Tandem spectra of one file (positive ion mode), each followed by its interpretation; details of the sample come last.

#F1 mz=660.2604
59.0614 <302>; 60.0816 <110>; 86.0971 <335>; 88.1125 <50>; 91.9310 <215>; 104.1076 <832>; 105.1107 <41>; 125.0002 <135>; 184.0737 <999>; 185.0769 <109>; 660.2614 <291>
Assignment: Low-mass fragments fit 104.1076 C5H14NO+, 86.0971 C5H12N+, 60.0816 C3H10N+, 59.0614 C2H7N2+. Retention 2.9 min.

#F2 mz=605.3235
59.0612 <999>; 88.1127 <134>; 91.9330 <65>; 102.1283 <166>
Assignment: Low-mass fragments fit 102.1283 C6H16N+, 88.1127 C5H14N+, 59.0612 C2H7N2+. Retention 2.8 min.

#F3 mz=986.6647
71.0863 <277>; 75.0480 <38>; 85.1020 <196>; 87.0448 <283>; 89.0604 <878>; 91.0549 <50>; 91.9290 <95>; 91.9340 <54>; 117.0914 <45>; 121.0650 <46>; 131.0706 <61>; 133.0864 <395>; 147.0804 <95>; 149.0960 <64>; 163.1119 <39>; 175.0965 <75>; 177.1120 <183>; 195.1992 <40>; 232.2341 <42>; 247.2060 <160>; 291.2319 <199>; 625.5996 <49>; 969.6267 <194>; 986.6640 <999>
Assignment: Fragments: 133.0864 C6H13O3+, 89.0604 C4H9O2+, 87.0448 C4H7O2+, 71.0863 C5H11+. Tentatively CCCCCCCCCc1ccc(OCCOCCOCCOCCOCCOCCOCCOCCOCCOCCOCCOCCOCCOCCOCCOCCOCCO)cc1 or a related isomer (C49H92O18, [M+NH4]+). Likely class: Phenol ethers. Retention 2.8 min.
Chance of each structure for C49H92O18 [M+NH4]+: CCCCCCCCCc1ccc(OCCOCCOCCOCCOCCOCCOCCOCCOCCOCCOCCOCCOCCOCCOCCOCCOCCO)cc1 (0.37) | CCCCCCC(C)(C)c1ccc(OCCOCCOCCOCCOCCOCCOCCOCCOCCOCCOCCOCCOCCOCCOCCOCCOCCO)cc1 (0.08) | CCCCCC(C)(CC)c1ccc(OCCOCCOCCOCCOCCOCCOCCOCCOCCOCCOCCOCCOCCOCCOCCOCCOCCO)cc1 (0.07) | none of these (0.48)

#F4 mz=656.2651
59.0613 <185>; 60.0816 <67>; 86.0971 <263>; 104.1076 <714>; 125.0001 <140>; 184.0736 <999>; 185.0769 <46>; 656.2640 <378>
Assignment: Low-mass fragments fit 104.1076 C5H14NO+, 86.0971 C5H12N+, 60.0816 C3H10N+, 59.0613 C2H7N2+. Retention 2.9 min.

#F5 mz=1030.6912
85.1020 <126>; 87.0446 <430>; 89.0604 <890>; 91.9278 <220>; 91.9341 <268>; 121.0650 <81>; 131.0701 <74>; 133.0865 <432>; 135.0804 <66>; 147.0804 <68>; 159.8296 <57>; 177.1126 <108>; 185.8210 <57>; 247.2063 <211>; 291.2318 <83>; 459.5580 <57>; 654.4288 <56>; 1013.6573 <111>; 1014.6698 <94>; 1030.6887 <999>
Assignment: Peaks explained: 247.2063 C17H27O+, 133.0865 C6H13O3+, 89.0604 C4H9O2+, 87.0446 C4H7O2+. [M+NH4]+ of C51H96O19; best candidate, uncertain: CCCCCCCCCc1ccc(OCCOCCOCCOCCOCCOCCOCCOCCOCCOCCOCCOCCOCCOCCOCCOCCOCCOCCO)cc1. Retention 2.8 min.
Chance of each structure for C51H96O19 [M+NH4]+: CCCCCCCCCc1ccc(OCCOCCOCCOCCOCCOCCOCCOCCOCCOCCOCCOCCOCCOCCOCCOCCOCCOCCO)cc1 (0.66) | none of these (0.34)

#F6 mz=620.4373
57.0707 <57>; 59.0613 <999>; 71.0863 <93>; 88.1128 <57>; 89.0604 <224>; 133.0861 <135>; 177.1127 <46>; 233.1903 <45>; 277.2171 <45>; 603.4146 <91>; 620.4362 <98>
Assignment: The ion is C32H62NO10+. Much of the strong signal is not assigned to this ion. Retention 2.9 min.

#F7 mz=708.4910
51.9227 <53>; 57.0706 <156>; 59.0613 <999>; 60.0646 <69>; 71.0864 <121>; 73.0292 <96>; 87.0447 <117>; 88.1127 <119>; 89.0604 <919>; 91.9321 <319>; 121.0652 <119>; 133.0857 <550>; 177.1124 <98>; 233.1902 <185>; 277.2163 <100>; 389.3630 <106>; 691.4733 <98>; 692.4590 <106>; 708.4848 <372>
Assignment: Fragments: 233.1902 C16H25O+, 133.0857 C6H13O3+, 89.0604 C4H9O2+, 57.0706 C4H9+. Best ion formula, uncertain: C36H70NO12+. Retention 2.9 min.
Chance of each structure for C36H66O12 [M+NH4]+: Octoxynol-11, CC(C)(C)CC(C)(C)c1ccc(OCCOCCOCCOCCOCCOCCOCCOCCOCCOCCOCCO)cc1 (0.44) | CCCCCCCCc1ccc(OCCOCCOCCOCCOCCOCCOCCOCCOCCOCCOCCO)cc1 (0.04) | none of these (0.52)

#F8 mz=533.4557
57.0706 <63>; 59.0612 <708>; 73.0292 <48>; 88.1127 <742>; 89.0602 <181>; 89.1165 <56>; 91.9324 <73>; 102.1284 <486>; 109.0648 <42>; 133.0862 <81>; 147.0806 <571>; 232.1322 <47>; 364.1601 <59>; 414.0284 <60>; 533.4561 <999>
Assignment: The ion is C32H62NaO4+. Another ion of the same compound would help confirm this. Much of the strong signal is not assigned to this ion. Retention 2.8 min.

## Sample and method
Species: Homo sapiens
Acquired on: Q-Exactive
Preparation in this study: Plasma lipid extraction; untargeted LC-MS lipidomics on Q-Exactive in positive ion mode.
Method: positive mode LC-MS, Q-Exactive
Clinical group: early-stage lung cancer
Material: plasma
Project: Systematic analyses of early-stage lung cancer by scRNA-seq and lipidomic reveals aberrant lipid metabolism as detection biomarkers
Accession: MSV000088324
